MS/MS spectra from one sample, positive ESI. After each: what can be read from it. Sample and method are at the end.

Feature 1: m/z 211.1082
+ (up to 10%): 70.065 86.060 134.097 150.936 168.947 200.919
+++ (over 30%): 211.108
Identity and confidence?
Ion C10H15N2O3+, likely [M+H]+ of C10H14N2O3; structure open. CE 15.

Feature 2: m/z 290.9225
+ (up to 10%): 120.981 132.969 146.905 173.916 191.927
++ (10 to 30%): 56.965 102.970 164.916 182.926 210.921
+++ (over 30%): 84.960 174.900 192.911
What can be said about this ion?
Likely inorganic or metal-containing ion. CE 50.

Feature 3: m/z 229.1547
+ (up to 10%): 58.065 [C3H8N+] 60.081 [C3H10N+] 70.065 [C4H8N+] 84.960 91.054 [C7H7+] 105.033 [C7H5O+] 114.055 [C5H8NO2+] 115.964 116.997 124.076 [C7H10NO+] 135.008 143.089 147.117 150.931 151.039 158.988 168.942 170.081 [C8H12NO3+ (C3H9N lost)] 186.953 201.008
++ (10 to 30%): 142.086 [C7H12NO2+ (C4H9NO lost)]
+++ (over 30%): 229.155 [C11H21N2O3+ (precursor)]
Best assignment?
[M]+ of C11H21N2O3; best candidate, uncertain: Tmap, CC(C(=O)N1CCCC1C(=O)[O-])[N+](C)(C)C. Class: Carboxylic acids and derivatives. CE 25.
Structure candidates for C11H20N2O3 [M]+, most likely first: Tmap, CC(C(=O)N1CCCC1C(=O)[O-])[N+](C)(C)C: 0.66; not listed: 0.34

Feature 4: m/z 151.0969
+ (up to 10%): 95.086 105.004 123.081 132.970
++ (10 to 30%): 100.025 128.020 141.025
+++ (over 30%): 89.060 [C4H9O2+ from *CCOCCO]
What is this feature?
Likely Triethylene glycol, OCCOCCOCCO (C6H14O4, [M+H]+). CE 20.
Structure candidates for C6H14O4 [M+H]+, most likely first: Triethylene glycol, OCCOCCOCCO: 0.80; not listed: 0.20

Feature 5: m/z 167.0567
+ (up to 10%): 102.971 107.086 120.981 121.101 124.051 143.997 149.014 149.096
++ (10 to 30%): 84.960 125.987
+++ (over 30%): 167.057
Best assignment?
Best ion formula, uncertain: C6H7N4O2+. CE 10.

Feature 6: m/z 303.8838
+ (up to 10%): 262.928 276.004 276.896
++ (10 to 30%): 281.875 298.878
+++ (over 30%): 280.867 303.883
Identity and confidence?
Likely inorganic or metal-containing ion. CE 10.

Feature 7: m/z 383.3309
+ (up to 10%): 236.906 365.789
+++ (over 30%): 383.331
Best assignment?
The ion is C27H43O+. This scan alone may not settle the call. CE 10.

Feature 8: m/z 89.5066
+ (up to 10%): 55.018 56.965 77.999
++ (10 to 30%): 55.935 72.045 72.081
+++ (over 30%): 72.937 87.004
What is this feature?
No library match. No formula scored well. CE 30.

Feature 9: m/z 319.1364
+ (up to 10%): 98.984 178.229 262.134
++ (10 to 30%): 261.131 [C10H22NaO6+ (C2H2O2 lost)]
+++ (over 30%): 319.136 [C12H24NaO8+ (precursor)]
Annotation?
Best ion formula, uncertain: C12H24NaO8+. CE 30.

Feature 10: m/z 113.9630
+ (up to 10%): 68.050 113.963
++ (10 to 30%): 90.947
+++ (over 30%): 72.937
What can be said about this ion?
Probably not a sample metabolite as such: iron adduct ion, FeC2H4NO+. CE 10.

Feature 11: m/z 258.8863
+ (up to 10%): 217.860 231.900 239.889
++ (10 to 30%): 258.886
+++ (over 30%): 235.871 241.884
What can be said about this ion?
Likely inorganic or metal-containing ion. CE 10.

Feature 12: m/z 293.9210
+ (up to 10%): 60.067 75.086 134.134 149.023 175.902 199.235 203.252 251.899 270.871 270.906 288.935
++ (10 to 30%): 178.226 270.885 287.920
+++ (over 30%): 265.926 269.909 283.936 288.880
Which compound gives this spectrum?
Likely inorganic or metal-containing ion. CE 10.

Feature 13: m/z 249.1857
+ (up to 10%): 79.054 [C6H7+] 93.070 [C7H9+] 95.050 [C6H7O+] 95.086 [C7H11+] 120.981 147.117 [C11H15+] 161.096 [C11H13O+ (C5H12O lost)] 192.094 194.908 207.118 226.929
++ (10 to 30%): 57.070 [C4H9+] 81.070 [C6H9+] 102.971 109.101 [C8H13+] 137.060 [C8H9O2+] 192.911 229.892
+++ (over 30%): 84.960 193.123 [C12H17O2+ (C4H8 lost)] 210.922 249.185 [C16H25O2+ (precursor)]
What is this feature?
Best ion formula, uncertain: C16H25O2+. CE 30.
Structure candidates for C16H24O2 [M+H]+, most likely first: 3',5'-Bis(tert-butyl)-4'-hydroxyacetophenone, CC(=O)c1cc(C(C)(C)C)c(O)c(C(C)(C)C)c1: 0.40; not listed: 0.60

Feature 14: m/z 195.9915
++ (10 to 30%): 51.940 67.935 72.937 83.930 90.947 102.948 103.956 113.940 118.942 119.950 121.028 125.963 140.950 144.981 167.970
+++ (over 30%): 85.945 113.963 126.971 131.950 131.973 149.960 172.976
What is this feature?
Likely inorganic or metal-containing ion. CE 30.

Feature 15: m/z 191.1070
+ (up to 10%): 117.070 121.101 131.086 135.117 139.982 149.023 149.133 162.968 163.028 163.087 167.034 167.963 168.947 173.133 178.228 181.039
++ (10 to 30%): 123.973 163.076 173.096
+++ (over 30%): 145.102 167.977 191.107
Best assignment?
The ion is C12H15O2+. CE 15.

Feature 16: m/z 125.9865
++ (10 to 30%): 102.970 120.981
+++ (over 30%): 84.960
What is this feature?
Probably not a sample metabolite as such: calcium adduct ion, CaC3H4NO2+. CE 10.

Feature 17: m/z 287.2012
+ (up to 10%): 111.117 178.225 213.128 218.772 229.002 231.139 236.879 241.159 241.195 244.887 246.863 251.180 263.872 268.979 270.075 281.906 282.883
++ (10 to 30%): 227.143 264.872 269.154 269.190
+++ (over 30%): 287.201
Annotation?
Ion C19H27O2+, likely [M+H]+ of C19H26O2; structure open. CE 20.

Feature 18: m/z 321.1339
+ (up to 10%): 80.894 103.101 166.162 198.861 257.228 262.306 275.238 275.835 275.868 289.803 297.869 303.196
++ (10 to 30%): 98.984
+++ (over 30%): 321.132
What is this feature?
Best ion formula, uncertain: C12H24NaO8+. The selected precursor is its M+2 isotope peak. CE 20.

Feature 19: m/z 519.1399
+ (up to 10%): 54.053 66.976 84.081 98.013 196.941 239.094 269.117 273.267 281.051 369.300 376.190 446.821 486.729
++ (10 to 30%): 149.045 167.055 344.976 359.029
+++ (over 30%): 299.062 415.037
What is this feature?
Likely siloxane background ion. CE 20.

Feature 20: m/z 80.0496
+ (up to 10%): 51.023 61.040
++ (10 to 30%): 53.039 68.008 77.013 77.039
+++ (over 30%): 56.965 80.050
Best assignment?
The ion is C5H6N+. CE 25.

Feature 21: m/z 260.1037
+ (up to 10%): 95.061 [C5H7N2+] 118.065 [C8H8N+] 175.087 [C10H11N2O+ (C3H3NO2 lost)] 178.227 214.098 [C12H12N3O+ (CH2O2 lost)] 234.024 242.154
++ (10 to 30%): 96.069 121.076 [C7H9N2+]
+++ (over 30%): 109.076 [C6H9N2+] 188.119 [C11H14N3+ (C2O3 lost)] 216.113 [C12H14N3O+ (CO2 lost)] 260.103 [C13H14N3O3+ (precursor)]
Which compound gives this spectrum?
Ion C13H14N3O3+, likely [M+H]+ of C13H13N3O3; structure open. CE 25.

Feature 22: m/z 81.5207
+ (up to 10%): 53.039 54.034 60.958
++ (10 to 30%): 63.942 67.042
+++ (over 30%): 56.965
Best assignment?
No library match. No formula scored well. CE 50.

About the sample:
Organism listed for the study: Homo sapiens
Study: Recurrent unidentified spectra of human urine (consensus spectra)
